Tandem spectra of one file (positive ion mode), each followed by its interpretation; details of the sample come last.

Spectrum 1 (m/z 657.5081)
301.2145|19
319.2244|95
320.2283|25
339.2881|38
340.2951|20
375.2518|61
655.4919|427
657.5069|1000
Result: The ion is C39H70NaO6+. Eluted at 10.8 min.

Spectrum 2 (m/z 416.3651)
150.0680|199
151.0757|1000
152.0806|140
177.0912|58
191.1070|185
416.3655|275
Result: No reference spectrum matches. Tentative formulas, best first: C24H51NO2P+ 0.14. Eluted at 10.9 min.

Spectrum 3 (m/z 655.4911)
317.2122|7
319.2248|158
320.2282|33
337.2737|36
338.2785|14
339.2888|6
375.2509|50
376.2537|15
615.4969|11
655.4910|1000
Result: Likely formula C39H68O6 ([M+Na]+, ion C39H68NaO6+). (p = 0.77). Eluted at 10.9 min.
Fragment ions: 317.2122 C20H29O3+ | 319.2248 C18H32NaO3+ | 337.2737 C21H37O3+ | 375.2509 C21H36NaO4+ | 655.4910 precursor

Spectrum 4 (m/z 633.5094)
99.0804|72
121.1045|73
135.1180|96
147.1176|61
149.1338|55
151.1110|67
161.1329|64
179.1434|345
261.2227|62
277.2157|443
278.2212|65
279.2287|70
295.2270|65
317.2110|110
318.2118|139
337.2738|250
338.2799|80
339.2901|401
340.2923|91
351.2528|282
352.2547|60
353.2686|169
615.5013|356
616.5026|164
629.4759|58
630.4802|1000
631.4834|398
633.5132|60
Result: The ion is C39H69O6+. Eluted at 10.9 min.

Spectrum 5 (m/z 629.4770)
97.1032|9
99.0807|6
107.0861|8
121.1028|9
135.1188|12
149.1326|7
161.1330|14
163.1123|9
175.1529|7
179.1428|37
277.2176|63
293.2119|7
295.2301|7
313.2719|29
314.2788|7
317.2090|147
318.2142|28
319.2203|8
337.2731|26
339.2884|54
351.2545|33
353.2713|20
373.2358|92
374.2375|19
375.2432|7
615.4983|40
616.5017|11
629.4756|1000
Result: Ion formula probably C37H66NaO6+. Eluted at 10.9 min.
Fragment ions: 99.0807 C6H11O+ | 107.0861 C8H11+ | 149.1326 C11H17+ | 161.1330 C12H17+ | 163.1123 C11H15O+ | 179.1428 C12H19O+ | 277.2176 C18H29O2+ | 293.2119 C18H29O3+ | 317.2090 C18H30NaO3+ | 337.2731 C19H38NaO3+ | 339.2884 C19H40NaO3+ | 351.2545 C21H35O4+ | 373.2358 C21H34NaO4+ | 629.4756 precursor

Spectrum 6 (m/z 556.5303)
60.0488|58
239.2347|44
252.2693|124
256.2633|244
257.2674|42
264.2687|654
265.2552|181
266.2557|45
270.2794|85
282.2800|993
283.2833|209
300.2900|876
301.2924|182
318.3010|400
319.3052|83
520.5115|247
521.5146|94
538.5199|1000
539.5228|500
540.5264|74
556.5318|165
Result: Probably Cer 34:0;O3, C34H69NO4, as [M+H]+. (p = 0.80). Eluted at 11.0 min.
Fragment ions: 252.2693 C17H34N+ | 256.2633 C16H34NO+ | 264.2687 C18H34N+ | 270.2794 C17H36NO+ | 282.2800 C18H36NO+ | 300.2900 C18H38NO2+ | 318.3010 C18H40NO3+ | 520.5115 C34H66NO2+ (2 H2O lost) | 538.5199 C34H68NO3+ (H2O lost) | 556.5318 precursor

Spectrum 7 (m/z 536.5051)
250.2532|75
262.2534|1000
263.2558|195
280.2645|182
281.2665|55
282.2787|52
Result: Tentatively the lipid Cer 34:2;O2 (C34H65NO3, [M+H]+). (p = 0.54). Eluted at 11.1 min.
Fragment ions: 250.2532 C17H32N+ | 262.2534 C18H32N+ | 280.2645 C18H34NO+ | 282.2787 C18H36NO+

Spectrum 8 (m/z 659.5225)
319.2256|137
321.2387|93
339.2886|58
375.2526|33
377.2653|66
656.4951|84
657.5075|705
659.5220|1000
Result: The ion is C39H72NaO6+. Eluted at 11.1 min.

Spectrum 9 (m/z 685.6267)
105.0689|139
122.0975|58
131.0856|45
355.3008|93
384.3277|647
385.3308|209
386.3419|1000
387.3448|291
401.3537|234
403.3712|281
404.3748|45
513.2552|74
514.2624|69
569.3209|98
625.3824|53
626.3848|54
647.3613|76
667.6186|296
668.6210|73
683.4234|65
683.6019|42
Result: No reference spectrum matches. Tentative formulas, best first: C44H81N2O3+ 0.18. Mass differences fit H2O to 667.6186. Eluted at 11.1 min.

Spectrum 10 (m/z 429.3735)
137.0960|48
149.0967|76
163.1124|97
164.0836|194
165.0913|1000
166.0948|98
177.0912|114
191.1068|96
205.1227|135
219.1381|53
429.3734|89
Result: Likely formula C29H48O2 ([M+H]+, ion C29H49O2+). Class: Prenol lipids. (p = 0.74). Eluted at 11.2 min.
Candidates for C29H48O2 [M+H]+, with the chance of each: C=C(C)CCCC(C)CCCC(C)CCCC1(C)CCc2c(C)c(O)c(C)c(C)c2O1: 0.30 | C=C(C)C(CCC(C)CCCC(C)C)CCC1(C)CCc2c(C)c(O)c(C)c(C)c2O1: 0.03 | none of these: 0.67
Fragment ions: 137.0960 C9H13O+ | 149.0967 C10H13O+ | 163.1124 C11H15O+ | 164.0836 C10H12O2+• | 165.0913 C10H13O2+ | 177.0912 C11H13O2+ | 191.1068 C12H15O2+ | 205.1227 C13H17O2+ | 219.1381 C14H19O2+ | 429.3734 precursor

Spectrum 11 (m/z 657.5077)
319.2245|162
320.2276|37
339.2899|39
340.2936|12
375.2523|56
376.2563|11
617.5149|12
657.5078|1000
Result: Ion formula probably C39H70NaO6+. Eluted at 11.2 min.
Fragment ions: 319.2245 C18H32NaO3+ | 339.2899 C21H39O3+ | 375.2523 C21H36NaO4+ | 657.5078 precursor

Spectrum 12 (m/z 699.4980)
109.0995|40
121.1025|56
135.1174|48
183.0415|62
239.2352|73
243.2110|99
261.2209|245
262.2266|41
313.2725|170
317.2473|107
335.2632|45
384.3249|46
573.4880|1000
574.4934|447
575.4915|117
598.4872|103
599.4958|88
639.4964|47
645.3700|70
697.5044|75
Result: Tentatively CCC=CCC=CCC=CCCCCCCCC(=O)OC(COC(=O)CCCCCCCCCCCCCCC)COP(=O)(O)OCC or a related isomer (C39H71O8P, [M+H]+). Class: Glycerophospholipids. (p = 0.65). Eluted at 11.3 min.
Candidates for C39H71O8P [M+H]+, with the chance of each: CCC=CCC=CCC=CCCCCCCCC(=O)OC(COC(=O)CCCCCCCCCCCCCCC)COP(=O)(O)OCC: 0.65 | CCC=CCC=CCC=CCCCCCCCC(=O)OCC(COP(=O)(O)OCC)OC(=O)CCCCCCCCCCCCCCC (in silico): 0.04 | none of these: 0.31
Fragment ions: 135.1174 C10H15+ | 183.0415 C5H12O5P+ | 243.2110 C18H27+ | 261.2209 C18H29O+ | 317.2473 C21H33O2+ | 573.4880 C37H65O4+

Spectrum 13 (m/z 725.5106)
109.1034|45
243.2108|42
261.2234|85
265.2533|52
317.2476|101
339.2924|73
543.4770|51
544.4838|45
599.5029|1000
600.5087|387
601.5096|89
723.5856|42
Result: Tentatively CCC=CCC=CCC=CCCCCCCCC(=O)OC(COC(=O)CCCCCCCC=CCCCCCCCC)COP(=O)(O)OCC or a related isomer (C41H73O8P, [M+H]+). Class: Glycerophospholipids. (p = 0.53). Eluted at 11.3 min.
Candidates for C41H73O8P [M+H]+, with the chance of each: CCC=CCC=CCC=CCCCCCCCC(=O)OC(COC(=O)CCCCCCCC=CCCCCCCCC)COP(=O)(O)OCC: 0.23 | CCCCCC=CCC=CCCCCCCCC(=O)OCC(COP(=O)(O)OCC)OC(=O)CCCCCCCC=CCC=CCCCCC: 0.22 | CCCCC=CCC=CCCCCCCCC(=O)OCC(COP(=O)(O)OCC)OC(=O)CCCCCCCC=CCC=CCCCCCC: 0.03 | none of these: 0.52
Fragment ions: 243.2108 C18H27+ | 265.2533 C18H33O+ | 317.2476 C21H33O2+ | 543.4770 C36H63O3+ | 599.5029 C39H67O4+

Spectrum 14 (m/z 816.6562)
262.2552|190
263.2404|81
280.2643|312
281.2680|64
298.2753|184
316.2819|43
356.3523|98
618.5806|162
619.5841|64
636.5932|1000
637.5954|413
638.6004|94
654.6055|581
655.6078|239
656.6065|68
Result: Tentatively the lipid HexCer 40:1;O4 (C46H89NO10, [M+H]+). (p = 0.67). Eluted at 11.4 min.
Fragment ions: 280.2643 C18H34NO+ | 298.2753 C18H36NO2+ | 356.3523 C22H46NO2+ | 636.5932 C40H78NO4+ | 654.6055 C40H80NO5+

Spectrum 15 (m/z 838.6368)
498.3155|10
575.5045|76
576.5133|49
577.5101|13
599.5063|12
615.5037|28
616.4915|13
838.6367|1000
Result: Tentatively the lipid HexCer 40:1;O4 (C46H89NO10, [M+Na]+). This ion alone may not settle the call. (p = 0.57). Eluted at 11.5 min.
Fragment ions: 575.5045 C37H67O4+ | 576.5133 C37H68O4+• | 616.4915 C36H67NNaO5+ | 838.6367 precursor

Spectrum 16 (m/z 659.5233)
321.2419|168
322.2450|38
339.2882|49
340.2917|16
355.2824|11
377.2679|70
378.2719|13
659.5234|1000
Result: Likely formula C39H72O6 ([M+Na]+, ion C39H72NaO6+). Class: Glycerolipids. (p = 0.96). Eluted at 11.6 min.
Candidates for C39H72O6 [M+Na]+, with the chance of each: CCCCCCC(O)CC=CCCCCCCCC(=O)OCCCOC(=O)CCCCCCCC=CCC(O)CCCCCC: 0.11 | CCCCCCC(O)CC=CCCCCCCCC(=O)OCC(C)OC(=O)CCCCCCCC=CCC(O)CCCCCC: 0.06 | none of these: 0.83
Fragment ions: 321.2419 C20H33O3+ | 339.2882 C19H40NaO3+ | 355.2824 C19H40NaO4+ | 377.2679 C21H38NaO4+ | 659.5234 precursor

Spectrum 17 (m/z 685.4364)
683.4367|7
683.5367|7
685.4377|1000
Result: The ion is C42H63NaO4P+. This ion alone may not settle the call. Eluted at 11.8 min.

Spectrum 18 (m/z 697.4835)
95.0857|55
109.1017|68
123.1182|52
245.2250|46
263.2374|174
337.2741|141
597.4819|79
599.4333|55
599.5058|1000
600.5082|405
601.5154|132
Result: Probably PA 36:4, C39H69O8P, as [M+H]+. This ion alone may not settle the call. (p = 0.71). Eluted at 11.8 min.
Fragment ions: 95.0857 C7H11+ | 109.1017 C8H13+ | 263.2374 C18H31O+ | 337.2741 C21H37O3+ | 599.5058 C39H67O4+ (H3PO4 lost)

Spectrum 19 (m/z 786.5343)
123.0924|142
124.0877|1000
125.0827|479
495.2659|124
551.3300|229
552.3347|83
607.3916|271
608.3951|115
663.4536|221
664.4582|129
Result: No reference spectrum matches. Formula: undetermined. Fragments with one fitting formula: 125.0827 C5H9N4+, 123.0924 C7H11N2+. Eluted at 11.8 min.

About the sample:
Source given for the study: food metagenome
Instrument: maXis
Method: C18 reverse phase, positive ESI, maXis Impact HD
Material: food
Extract: ethanol-water
Dataset: GFOP - Food - Plate1-26;28
Keywords: Food, Global FoodOmics, GFOP, Beverage
